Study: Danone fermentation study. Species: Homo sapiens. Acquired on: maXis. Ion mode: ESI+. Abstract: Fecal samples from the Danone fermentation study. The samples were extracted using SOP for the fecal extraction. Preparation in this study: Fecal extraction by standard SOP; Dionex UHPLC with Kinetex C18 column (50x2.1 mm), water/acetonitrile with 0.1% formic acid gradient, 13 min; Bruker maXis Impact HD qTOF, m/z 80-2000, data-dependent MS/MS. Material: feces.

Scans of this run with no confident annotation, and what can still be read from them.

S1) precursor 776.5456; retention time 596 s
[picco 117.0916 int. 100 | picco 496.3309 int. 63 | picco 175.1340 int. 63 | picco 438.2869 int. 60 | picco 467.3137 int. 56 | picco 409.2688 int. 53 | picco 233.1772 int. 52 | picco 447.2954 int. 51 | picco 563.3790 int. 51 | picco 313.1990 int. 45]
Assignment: Fragments with one fitting formula: 117.0916 C6H13O2+. No formula scored well. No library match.

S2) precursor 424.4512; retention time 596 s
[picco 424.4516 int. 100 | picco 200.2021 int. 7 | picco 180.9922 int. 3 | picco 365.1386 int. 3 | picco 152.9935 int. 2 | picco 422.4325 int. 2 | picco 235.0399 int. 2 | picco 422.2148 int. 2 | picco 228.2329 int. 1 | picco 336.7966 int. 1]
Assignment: Tentative composition C28H58NO+. This scan alone may not settle the call.

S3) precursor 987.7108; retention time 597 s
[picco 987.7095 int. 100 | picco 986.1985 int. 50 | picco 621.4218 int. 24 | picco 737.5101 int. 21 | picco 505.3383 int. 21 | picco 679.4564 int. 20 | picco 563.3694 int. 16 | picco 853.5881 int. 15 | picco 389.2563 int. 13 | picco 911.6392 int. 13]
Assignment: No formula scored well. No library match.

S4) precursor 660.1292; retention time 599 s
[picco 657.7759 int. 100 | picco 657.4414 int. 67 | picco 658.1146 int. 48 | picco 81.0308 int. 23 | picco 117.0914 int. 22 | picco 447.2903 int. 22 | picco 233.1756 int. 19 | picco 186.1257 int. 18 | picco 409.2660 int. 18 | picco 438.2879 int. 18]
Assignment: Fragments with one fitting formula: 117.0914 C6H13O2+. No formula scored well. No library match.

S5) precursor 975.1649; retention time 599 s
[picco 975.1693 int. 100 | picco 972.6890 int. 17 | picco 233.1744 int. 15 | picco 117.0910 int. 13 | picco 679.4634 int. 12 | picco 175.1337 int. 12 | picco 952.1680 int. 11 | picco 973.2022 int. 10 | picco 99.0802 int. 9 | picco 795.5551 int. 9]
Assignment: Fragments with one fitting formula: 117.0910 C6H13O2+. No formula scored well. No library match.

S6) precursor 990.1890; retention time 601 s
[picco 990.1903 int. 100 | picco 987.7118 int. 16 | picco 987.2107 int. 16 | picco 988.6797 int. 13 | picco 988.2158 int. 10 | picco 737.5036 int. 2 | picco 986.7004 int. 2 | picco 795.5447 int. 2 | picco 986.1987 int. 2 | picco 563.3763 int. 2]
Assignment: No formula scored well. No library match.

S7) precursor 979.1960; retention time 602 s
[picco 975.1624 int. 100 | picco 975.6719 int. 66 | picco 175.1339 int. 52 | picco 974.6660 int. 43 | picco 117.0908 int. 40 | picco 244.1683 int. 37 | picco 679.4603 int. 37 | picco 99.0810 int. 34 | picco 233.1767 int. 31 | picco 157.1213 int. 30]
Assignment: Fragments with one fitting formula: 99.0810 C6H11O+. No formula scored well. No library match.

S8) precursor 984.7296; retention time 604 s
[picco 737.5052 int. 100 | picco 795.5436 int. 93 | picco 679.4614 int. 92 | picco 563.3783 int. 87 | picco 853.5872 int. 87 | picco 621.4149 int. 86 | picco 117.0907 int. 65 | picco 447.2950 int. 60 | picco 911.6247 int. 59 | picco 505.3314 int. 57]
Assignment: No formula scored well. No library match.

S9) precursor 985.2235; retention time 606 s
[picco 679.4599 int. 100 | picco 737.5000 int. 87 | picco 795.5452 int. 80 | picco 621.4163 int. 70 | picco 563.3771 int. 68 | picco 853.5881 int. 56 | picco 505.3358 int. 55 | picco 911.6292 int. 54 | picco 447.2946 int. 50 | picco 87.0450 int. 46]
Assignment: No formula scored well. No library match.

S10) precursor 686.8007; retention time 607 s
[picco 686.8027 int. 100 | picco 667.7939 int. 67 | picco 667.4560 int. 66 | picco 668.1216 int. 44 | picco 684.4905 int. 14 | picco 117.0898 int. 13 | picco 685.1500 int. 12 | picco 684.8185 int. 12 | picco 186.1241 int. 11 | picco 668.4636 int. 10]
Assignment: No formula scored well. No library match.

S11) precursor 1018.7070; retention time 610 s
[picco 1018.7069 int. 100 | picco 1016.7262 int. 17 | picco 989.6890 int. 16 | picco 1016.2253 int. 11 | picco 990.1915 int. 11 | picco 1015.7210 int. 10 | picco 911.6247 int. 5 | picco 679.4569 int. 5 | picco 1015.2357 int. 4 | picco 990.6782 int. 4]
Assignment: Precursor loses C2H4 to 990.6782. No formula scored well. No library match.

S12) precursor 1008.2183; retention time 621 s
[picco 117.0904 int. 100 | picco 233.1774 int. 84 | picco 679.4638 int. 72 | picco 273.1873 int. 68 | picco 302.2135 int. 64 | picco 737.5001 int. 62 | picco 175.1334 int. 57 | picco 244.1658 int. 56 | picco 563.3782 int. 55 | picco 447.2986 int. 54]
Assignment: No formula scored well. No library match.

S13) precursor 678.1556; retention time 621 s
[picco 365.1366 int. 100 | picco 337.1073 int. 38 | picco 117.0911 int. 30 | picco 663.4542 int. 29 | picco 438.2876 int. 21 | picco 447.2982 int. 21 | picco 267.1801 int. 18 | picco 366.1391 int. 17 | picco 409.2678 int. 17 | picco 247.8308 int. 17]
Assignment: Fragments with one fitting formula: 117.0911 C6H13O2+. No formula scored well. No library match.

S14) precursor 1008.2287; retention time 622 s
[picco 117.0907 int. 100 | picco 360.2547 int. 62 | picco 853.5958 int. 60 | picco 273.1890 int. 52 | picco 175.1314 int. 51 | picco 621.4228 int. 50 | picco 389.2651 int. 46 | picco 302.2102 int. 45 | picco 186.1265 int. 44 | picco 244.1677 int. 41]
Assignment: No formula scored well. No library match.

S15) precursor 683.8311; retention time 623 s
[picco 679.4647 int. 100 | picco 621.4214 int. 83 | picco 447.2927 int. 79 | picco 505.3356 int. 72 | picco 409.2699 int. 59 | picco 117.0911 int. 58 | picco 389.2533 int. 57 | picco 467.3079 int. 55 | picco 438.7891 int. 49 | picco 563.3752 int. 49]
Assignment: Fragments with one fitting formula: 117.0911 C6H13O2+. No formula scored well. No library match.

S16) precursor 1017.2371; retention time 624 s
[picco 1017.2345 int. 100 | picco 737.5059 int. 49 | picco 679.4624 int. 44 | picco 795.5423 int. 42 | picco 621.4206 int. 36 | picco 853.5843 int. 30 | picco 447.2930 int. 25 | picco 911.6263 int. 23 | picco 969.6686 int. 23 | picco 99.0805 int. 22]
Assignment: Fragments with one fitting formula: 99.0805 C6H11O+. No formula scored well. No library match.

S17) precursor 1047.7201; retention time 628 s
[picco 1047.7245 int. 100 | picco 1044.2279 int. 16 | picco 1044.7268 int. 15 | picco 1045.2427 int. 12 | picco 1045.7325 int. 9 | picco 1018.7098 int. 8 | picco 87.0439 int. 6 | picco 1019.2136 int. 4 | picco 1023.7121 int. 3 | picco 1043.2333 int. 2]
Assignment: Fragments with one fitting formula: 87.0439 C4H7O2+. No formula scored well. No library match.

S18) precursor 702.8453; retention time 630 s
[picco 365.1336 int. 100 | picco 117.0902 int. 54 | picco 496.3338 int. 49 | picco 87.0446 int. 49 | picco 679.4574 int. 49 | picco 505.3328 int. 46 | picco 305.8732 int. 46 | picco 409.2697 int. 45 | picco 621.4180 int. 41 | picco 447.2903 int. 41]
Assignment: Fragments with one fitting formula: 87.0446 C4H7O2+. No formula scored well. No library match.

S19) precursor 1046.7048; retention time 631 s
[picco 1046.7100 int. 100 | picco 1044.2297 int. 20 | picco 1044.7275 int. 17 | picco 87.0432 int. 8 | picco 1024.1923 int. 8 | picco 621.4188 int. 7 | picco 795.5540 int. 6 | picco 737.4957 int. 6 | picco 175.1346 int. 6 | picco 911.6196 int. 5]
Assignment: Fragments with one fitting formula: 87.0432 C4H7O2+. No formula scored well. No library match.

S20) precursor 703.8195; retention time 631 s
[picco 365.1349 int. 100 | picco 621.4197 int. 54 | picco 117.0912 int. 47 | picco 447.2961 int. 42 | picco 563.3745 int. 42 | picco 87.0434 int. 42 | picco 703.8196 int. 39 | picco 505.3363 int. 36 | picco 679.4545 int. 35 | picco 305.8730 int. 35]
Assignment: Fragments with one fitting formula: 117.0912 C6H13O2+, 87.0434 C4H7O2+. No formula scored well. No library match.

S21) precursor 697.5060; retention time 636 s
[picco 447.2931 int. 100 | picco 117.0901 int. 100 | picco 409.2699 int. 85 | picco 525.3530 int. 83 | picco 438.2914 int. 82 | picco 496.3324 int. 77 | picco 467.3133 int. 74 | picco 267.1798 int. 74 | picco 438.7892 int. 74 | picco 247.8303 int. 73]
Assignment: No formula scored well. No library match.

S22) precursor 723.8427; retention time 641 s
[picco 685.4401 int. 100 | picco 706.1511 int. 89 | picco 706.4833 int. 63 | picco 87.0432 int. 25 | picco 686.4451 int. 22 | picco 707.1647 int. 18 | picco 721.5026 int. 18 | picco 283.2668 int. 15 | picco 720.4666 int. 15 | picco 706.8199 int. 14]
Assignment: Fragments with one fitting formula: 87.0432 C4H7O2+. No formula scored well. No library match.

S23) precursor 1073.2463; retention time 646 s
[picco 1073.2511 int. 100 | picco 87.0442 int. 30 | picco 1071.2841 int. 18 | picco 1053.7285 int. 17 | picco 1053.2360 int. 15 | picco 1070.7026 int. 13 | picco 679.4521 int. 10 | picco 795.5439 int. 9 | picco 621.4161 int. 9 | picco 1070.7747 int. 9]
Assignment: Precursor loses HF to 1053.2360. Fragments with one fitting formula: 87.0442 C4H7O2+. No formula scored well. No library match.

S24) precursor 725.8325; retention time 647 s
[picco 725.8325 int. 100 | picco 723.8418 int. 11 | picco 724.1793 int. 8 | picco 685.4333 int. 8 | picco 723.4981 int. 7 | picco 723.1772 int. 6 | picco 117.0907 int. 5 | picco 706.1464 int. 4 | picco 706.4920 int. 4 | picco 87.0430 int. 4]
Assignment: Fragments with one fitting formula: 87.0430 C4H7O2+. No formula scored well. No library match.

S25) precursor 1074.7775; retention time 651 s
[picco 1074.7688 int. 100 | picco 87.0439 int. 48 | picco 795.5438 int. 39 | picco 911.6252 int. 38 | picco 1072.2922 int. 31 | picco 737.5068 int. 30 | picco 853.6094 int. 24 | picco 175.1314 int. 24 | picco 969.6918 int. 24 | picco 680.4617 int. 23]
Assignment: Fragments with one fitting formula: 87.0439 C4H7O2+. No formula scored well. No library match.

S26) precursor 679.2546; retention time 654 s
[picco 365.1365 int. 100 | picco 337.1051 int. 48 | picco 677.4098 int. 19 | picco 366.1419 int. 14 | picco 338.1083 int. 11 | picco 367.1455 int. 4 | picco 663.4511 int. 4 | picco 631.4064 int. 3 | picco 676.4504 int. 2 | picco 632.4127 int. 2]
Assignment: Ranked ion formulas (unconfirmed): C40H39O10+, score 0.37. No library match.

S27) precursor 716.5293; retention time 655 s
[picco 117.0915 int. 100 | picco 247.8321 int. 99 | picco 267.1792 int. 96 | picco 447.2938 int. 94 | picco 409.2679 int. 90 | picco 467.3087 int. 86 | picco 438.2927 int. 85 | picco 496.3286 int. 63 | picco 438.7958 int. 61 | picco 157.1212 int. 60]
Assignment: Fragments with one fitting formula: 117.0915 C6H13O2+. No formula scored well. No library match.

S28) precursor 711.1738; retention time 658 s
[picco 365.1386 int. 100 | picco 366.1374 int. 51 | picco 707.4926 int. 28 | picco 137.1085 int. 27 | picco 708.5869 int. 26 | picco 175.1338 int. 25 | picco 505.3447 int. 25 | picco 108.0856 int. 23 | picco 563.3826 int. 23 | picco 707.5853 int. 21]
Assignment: Ranked ion formulas (unconfirmed): C24H40O22P+, score 0.09. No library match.

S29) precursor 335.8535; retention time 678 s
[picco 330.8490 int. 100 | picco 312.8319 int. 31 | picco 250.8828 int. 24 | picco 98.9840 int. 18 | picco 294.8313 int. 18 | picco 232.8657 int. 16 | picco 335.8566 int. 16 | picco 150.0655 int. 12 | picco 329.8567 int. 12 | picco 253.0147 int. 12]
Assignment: Likely inorganic or metal-containing ion.

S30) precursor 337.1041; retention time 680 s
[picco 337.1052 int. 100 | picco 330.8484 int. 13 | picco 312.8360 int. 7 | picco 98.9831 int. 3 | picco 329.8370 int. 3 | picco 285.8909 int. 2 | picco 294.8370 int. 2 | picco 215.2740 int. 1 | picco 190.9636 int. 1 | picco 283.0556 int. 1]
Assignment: Tentative composition C18H18NaO5+. This ion alone may not settle the call.
